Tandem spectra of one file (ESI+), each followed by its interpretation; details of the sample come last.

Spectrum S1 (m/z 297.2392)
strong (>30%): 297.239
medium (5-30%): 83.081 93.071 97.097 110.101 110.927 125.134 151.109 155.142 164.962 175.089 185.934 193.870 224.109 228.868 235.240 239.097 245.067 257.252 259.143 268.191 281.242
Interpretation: Tentative composition C16H34NaO3+. Another ion of the same compound would help confirm this. Observed at 416 s.

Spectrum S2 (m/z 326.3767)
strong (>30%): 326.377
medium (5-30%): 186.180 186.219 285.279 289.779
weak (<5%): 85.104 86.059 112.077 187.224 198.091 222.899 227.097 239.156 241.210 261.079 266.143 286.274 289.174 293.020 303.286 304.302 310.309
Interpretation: Tentative composition C22H48N+. This scan alone may not settle the call. Observed at 404 s.

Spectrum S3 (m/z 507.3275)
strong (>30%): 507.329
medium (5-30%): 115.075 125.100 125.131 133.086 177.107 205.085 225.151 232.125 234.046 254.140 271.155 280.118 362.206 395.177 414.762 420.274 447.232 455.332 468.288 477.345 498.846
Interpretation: Tentative composition C27H48NaO7+. Another ion of the same compound would help confirm this. Observed at 405 s.

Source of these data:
Sample origin: Homo sapiens
Mass spectrometer: maXis
Treatment: personal products before study
Method: C18 positive ESI, maXis Q-TOF
Clinical group: healthy
Time: week 0
Material: skin swab, Arm
Dataset: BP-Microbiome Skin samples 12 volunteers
